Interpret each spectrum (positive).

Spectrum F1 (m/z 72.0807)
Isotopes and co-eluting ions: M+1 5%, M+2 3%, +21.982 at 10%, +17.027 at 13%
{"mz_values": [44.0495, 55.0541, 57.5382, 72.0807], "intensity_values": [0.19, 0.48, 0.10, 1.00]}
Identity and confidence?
C4H10N+; most likely C4H9N as [M+H]+. No structure assigned. tR 18.5 min. CE 50.
Chance of each structure: Pyrrolidine, C1CCNC1 as [M+H]+, p=0.22; 1-aminobutan-2-ol, CCC(O)CN as [M+H-H2O]+, p=0.03; not listed, p=0.75
Peak formulas, by exact mass: 72.0807 = C4H10N+ (precursor); 55.0541 = C4H7+ (loss of NH3); 44.0495 = C2H6N+ (loss of C2H4)

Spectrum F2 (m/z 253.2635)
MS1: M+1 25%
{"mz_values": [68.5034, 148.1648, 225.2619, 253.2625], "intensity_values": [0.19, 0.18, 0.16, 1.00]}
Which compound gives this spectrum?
Best ion formula, uncertain: C16H33N2+. This scan alone may not settle the call. tR 18.5 min. CE 50.

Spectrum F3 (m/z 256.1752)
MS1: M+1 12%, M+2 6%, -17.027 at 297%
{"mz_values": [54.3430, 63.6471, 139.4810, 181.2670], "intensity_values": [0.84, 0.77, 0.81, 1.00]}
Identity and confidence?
The ion is C10H26NO6+. This ion alone may not settle the call. Some main peaks are unassigned, so the spectrum may be mixed. tR 18.5 min. CE 50.

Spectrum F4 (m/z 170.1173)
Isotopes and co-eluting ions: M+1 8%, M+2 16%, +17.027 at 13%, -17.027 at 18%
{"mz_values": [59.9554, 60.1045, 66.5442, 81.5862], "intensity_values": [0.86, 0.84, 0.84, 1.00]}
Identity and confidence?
The ion is C9H16NO2+. This scan alone may not settle the call. Some main peaks are unassigned, so the spectrum may be mixed. tR 18.5 min. CE 50.

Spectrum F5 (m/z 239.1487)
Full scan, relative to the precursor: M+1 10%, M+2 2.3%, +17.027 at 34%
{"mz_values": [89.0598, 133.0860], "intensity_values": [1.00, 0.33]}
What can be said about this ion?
The ion is C10H23O6+. This scan alone may not settle the call. tR 18.5 min. CE 50.
Chance of each structure for C10H22O6 [M+H]+: pentaethylene glycol, OCCOCCOCCOCCOCCO, p=0.41; not listed, p=0.59
Peak formulas, by exact mass: 133.0860 = C6H13O3+; 89.0598 = C4H9O2+

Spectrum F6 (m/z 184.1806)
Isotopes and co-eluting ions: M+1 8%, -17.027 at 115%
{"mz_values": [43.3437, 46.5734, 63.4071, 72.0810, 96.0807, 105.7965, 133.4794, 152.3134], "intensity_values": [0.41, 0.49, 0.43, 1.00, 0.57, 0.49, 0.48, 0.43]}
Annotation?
The ion is C10H22N3+. Some main peaks are unassigned, so the spectrum may be mixed. tR 18.5 min. CE 50.

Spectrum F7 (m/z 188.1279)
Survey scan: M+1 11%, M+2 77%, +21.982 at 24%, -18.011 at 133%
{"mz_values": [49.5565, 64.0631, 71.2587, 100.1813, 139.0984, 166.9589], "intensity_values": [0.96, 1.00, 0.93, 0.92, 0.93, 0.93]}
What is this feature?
Best ion formula, uncertain: C9H18NO3+. Some main peaks are unassigned, so the spectrum may be mixed. tR 18.5 min. CE 50.

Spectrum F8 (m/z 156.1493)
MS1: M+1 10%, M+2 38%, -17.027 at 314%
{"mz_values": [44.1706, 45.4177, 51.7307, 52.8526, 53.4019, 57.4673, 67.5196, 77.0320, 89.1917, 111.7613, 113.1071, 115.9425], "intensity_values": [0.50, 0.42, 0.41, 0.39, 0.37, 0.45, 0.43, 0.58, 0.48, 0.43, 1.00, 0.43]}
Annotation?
C8H18N3+; most likely C8H17N3 as [M+H]+. No structure assigned. Some main peaks are unassigned, so the spectrum may be mixed. tR 18.5 min. CE 50.

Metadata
Instrument: Thermo Orbitrap Exploris 240
Sample: run type: pooled QC; chromatography: HILIC; Atlantis Premier BEH Z-HILIC (100 x 2.1mm, 1.7um); material: Red blood cells
Dataset: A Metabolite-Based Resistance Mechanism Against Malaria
